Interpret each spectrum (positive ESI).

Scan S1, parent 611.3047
{"peaks": [[89.060,2,"C4H9O2+"],[109.101,1,"C8H13+"],[118.072,1],[121.098,3],[133.091,2],[136.119,1],[173.132,4,"C13H17+"],[187.146,2],[213.185,1,"C13H25O2+"],[219.054,1],[229.196,3,"C17H25+"],[289.219,2],[311.192,1],[371.221,4],[429.266,2],[431.238,10,"C23H36NaO6+"],[489.279,3,"C26H42NaO7+"],[490.285,2],[491.261,13],[492.271,3],[549.303,4,"C28H46NaO9+ loss of CH2O3"],[550.302,2],[551.282,17,"C27H44NaO10+ loss of C2H4O2"],[552.283,3],[553.289,2],[608.314,2],[609.251,2],[609.324,30],[611.304,100,"C29H48NaO12+ (precursor)"]]}
Best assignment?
Best ion formula, uncertain: C29H48NaO12+. This scan alone may not settle the call. RT 5.9 min.

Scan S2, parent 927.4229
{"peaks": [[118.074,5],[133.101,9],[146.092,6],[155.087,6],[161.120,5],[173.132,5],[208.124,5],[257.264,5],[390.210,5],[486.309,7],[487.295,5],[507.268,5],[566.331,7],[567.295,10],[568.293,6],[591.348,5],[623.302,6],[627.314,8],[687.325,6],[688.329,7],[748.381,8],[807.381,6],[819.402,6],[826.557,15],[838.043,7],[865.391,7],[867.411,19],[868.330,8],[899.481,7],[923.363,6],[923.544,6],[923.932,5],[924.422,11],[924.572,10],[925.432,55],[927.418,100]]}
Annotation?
Small ions: 173.132 C13H17+, 146.092 C5H12N3O2+, 133.101 C10H13+. RT 5.9 min.

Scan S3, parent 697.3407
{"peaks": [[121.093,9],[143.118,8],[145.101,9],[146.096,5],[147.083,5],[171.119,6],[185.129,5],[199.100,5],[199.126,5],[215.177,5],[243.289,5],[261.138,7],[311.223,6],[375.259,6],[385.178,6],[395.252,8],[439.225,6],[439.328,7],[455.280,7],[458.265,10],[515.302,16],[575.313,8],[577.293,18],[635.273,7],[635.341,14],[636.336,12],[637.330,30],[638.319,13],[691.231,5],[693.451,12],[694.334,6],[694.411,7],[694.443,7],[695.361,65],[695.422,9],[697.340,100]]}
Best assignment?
Best ion formula, uncertain: C33H54NaO14+. This scan alone may not settle the call. RT 5.9 min.

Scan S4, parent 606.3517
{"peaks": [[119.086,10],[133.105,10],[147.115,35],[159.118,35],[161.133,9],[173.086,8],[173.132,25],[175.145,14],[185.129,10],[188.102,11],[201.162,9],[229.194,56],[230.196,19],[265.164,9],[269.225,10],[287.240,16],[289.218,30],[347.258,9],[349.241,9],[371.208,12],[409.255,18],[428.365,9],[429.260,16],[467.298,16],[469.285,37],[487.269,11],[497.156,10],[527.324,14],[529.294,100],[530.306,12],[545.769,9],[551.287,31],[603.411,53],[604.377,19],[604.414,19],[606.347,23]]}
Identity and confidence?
Best ion formula, uncertain: C29H52NO12+. This scan alone may not settle the call. Some main peaks are unassigned, so the spectrum may be mixed. RT 6.0 min.

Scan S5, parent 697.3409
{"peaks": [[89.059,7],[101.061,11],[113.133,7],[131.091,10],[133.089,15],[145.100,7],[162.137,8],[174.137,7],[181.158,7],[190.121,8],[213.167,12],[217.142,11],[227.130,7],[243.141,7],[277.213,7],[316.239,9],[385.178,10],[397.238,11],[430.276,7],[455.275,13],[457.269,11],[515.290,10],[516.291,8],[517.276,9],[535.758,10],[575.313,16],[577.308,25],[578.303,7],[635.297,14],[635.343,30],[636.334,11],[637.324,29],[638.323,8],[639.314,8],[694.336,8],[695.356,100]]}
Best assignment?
Best ion formula, uncertain: C33H54NaO14+. This scan alone may not settle the call. RT 6.0 min.

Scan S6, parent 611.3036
{"peaks": [[87.043,2,"C4H7O2+"],[121.105,1],[129.068,1],[131.084,2,"C10H11+"],[133.085,1,"C6H13O3+"],[133.101,1,"C10H13+"],[135.114,2],[143.107,2,"C8H15O2+"],[146.105,1],[147.116,3,"C11H15+"],[159.117,3,"C12H15+"],[161.127,2],[173.133,1],[187.149,1,"C14H19+"],[201.165,1],[207.144,1],[229.197,7],[289.215,2,"C19H29O2+"],[290.217,2],[371.218,5,"C21H32NaO4+"],[372.222,2],[431.240,7,"C23H36NaO6+"],[432.248,2],[433.238,1,"C19H38NaO9+"],[439.028,1],[489.282,2],[491.261,13],[492.267,4],[531.309,1],[549.307,3],[550.301,1],[551.286,16,"C29H43O10+ loss of H5NaO2"],[552.290,8],[608.310,2],[609.326,21],[611.304,100,"C29H48NaO12+ (precursor)"]]}
Annotation?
Best ion formula, uncertain: C29H48NaO12+. This scan alone may not settle the call. RT 5.9 min.

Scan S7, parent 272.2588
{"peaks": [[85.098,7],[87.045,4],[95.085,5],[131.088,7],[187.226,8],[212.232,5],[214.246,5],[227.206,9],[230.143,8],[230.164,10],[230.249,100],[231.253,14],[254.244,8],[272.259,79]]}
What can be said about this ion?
The ion is C16H34NO2+. This scan alone may not settle the call. RT 6.0 min.

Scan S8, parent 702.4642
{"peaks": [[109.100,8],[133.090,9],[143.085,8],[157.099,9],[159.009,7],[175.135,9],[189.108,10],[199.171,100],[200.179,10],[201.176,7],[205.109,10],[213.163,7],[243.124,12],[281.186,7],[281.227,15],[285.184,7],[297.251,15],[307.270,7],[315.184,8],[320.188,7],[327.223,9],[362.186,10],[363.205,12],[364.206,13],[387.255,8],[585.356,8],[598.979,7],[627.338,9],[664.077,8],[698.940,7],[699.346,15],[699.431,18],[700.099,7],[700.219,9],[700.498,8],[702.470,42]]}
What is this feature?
Best ion formula, uncertain: C33H68NO14+. This scan alone may not settle the call. RT 6.0 min.

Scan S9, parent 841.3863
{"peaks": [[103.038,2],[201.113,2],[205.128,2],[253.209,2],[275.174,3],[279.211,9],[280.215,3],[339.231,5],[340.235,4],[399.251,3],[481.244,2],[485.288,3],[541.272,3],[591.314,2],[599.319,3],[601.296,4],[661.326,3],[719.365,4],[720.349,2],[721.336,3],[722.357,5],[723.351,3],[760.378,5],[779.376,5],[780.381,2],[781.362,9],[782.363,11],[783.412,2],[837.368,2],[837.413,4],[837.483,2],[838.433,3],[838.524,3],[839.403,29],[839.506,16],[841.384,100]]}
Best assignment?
Best ion formula, uncertain: C41H54N8NaO10+. This scan alone may not settle the call. RT 5.9 min.

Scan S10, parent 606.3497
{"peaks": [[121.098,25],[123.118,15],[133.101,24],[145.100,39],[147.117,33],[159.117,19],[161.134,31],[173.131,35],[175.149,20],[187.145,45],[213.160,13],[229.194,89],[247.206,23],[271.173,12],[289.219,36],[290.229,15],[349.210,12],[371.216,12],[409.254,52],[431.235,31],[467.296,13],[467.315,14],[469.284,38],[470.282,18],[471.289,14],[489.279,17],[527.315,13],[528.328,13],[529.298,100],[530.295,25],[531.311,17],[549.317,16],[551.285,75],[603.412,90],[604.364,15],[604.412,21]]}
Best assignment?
Best ion formula, uncertain: C29H52NO12+. This scan alone may not settle the call. RT 5.9 min.

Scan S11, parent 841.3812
{"peaks": [[93.051,2],[129.073,3],[131.085,4,"C10H11+"],[133.088,3],[133.102,3],[147.111,4],[148.119,3],[155.110,2],[159.113,2],[161.134,3],[171.142,3],[183.117,4,"C14H15+"],[197.136,3],[221.131,3],[223.147,5],[279.207,12],[339.233,4,"C12H31N6O5+"],[340.236,7],[480.287,3],[541.271,4],[599.325,3],[601.307,3],[603.337,4],[661.323,3],[719.372,4],[721.347,8],[722.341,6],[760.401,3,"C40H54N7O8+ loss of CNNaO2"],[779.381,8],[781.364,22],[782.369,13],[838.411,4],[838.497,3],[839.403,29],[839.502,7],[841.387,100,"C41H54N8NaO10+ (precursor)"]]}
Which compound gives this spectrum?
Best ion formula, uncertain: C41H54N8NaO10+. This scan alone may not settle the call. RT 6.0 min.

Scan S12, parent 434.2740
{"peaks": [[79.054,9,"C6H7+"],[83.083,4],[91.054,5,"C7H7+"],[93.067,8],[107.086,15],[115.063,4],[121.101,11,"C9H13+"],[129.092,5,"C7H13O2+"],[137.132,6,"C10H17+"],[147.084,7],[147.112,4],[151.148,5,"C11H19+"],[157.087,5],[162.052,4],[168.144,5],[177.164,100,"C13H21+"],[178.169,19],[189.090,6,"C12H13O2+"],[189.163,5,"C14H21+"],[192.154,5],[217.194,5,"C16H25+"],[231.072,4],[235.206,6,"C16H27O+"],[244.985,7],[252.139,5],[256.108,5],[257.190,5,"C18H25O+"],[277.170,5],[295.230,6],[297.207,12,"C17H29O4+"],[298.209,6],[357.191,6,"C18H29O7+ loss of C3H11NO"],[357.232,28],[357.289,5],[358.257,6,"C19H36NO5+ loss of C2H4O3"],[403.316,6]]}
Which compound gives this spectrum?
Likely formula C21H36O8 ([M+NH4]+, ion C21H40NO8+). RT 5.9 min.

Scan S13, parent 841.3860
{"peaks": [[130.077,4,"C10H10+•"],[133.101,5,"C10H13+"],[145.098,5],[147.118,4],[157.100,4],[166.089,4],[167.082,5],[171.117,5,"C13H15+"],[197.139,3,"C9H17N4O+"],[209.133,3,"C16H17+"],[237.164,3,"C18H21+"],[267.204,3],[279.214,9],[280.218,4],[297.220,3],[339.233,8,"C12H31N6O5+"],[340.241,3,"C13H31N7NaO2+"],[385.186,3],[421.248,11],[480.280,3],[481.250,3],[482.264,3],[540.314,3],[541.290,3],[710.449,3],[721.330,6],[779.375,3],[780.384,4],[780.592,3],[781.367,17],[782.362,6,"C40H51N6NaO9+•"],[837.384,3],[838.407,3],[839.413,21],[839.492,4],[841.383,100,"C41H54N8NaO10+ (precursor)"]]}
What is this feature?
Best ion formula, uncertain: C41H54N8NaO10+. This scan alone may not settle the call. RT 6.0 min.

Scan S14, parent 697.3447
{"peaks": [[143.086,7],[168.088,8],[173.131,8,"C13H17+"],[187.149,17],[188.151,7],[199.149,7,"C15H19+"],[225.164,7,"C17H21+"],[232.078,7],[255.237,7],[261.179,9],[321.184,7],[385.175,15],[385.922,7],[392.940,7],[395.255,8,"C24H36NaO3+"],[423.281,10],[455.273,13,"C26H40NaO5+"],[457.253,21,"C25H38NaO6+"],[493.797,7],[515.297,16],[517.296,17,"C24H46NaO10+"],[518.301,8],[532.319,7],[575.322,22,"C32H47O9+"],[577.296,19],[578.305,11],[629.373,10],[635.348,26],[636.336,17,"C30H52O14+•"],[637.319,31,"C31H50NaO12+ loss of C2H4O2"],[638.325,12],[694.424,7],[694.831,7],[695.363,100],[695.453,7],[697.335,72,"C33H54NaO14+ (precursor)"]]}
Which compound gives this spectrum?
Best ion formula, uncertain: C33H54NaO14+. This scan alone may not settle the call. RT 5.9 min.

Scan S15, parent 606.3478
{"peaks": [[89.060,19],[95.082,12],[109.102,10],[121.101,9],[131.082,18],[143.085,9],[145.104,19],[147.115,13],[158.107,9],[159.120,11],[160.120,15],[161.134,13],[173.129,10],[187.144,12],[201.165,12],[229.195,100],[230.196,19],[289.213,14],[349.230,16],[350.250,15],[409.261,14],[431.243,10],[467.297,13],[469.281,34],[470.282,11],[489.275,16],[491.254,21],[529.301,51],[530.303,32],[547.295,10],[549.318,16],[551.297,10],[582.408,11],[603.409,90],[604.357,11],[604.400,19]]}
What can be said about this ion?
Best ion formula, uncertain: C29H52NO12+. This scan alone may not settle the call. RT 5.9 min.

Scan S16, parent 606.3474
{"peaks": [[95.084,15],[107.085,11,"C8H11+"],[119.084,11],[131.085,24,"C10H11+"],[133.085,9,"C6H13O3+"],[133.103,16],[145.101,20,"C11H13+"],[147.117,11,"C11H15+"],[159.112,10],[173.132,56,"C13H17+"],[187.147,11,"C14H19+"],[229.194,100,"C17H25+"],[277.224,10],[287.239,9],[288.138,9,"C20H18NO+"],[289.215,71,"C19H29O2+"],[311.205,13,"C14H31O7+"],[349.234,21],[385.179,9],[409.259,20,"C23H37O6+"],[467.243,10],[467.301,14,"C26H43O7+"],[469.282,27,"C28H39NO5+•"],[470.289,11,"C28H40NO5+"],[489.268,14,"C24H41O10+"],[527.305,9,"C24H47O12+ loss of C5H5N"],[529.304,79],[530.294,28,"C26H44NO10+ loss of C3H8O2"],[547.293,13],[549.309,28],[551.282,30],[603.371,17],[603.408,26],[604.360,9],[604.417,12],[606.343,34,"C29H52NO12+ (precursor)"]]}
What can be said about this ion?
Best ion formula, uncertain: C29H52NO12+. This scan alone may not settle the call. RT 6.0 min.

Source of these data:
Species: Homo sapiens
Mass spectrometer: maXis
Study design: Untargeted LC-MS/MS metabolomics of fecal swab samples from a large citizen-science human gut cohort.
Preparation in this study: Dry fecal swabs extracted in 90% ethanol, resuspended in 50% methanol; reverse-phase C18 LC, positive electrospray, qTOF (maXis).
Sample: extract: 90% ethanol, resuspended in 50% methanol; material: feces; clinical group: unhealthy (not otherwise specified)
Data set: AmericanGut3K dataset
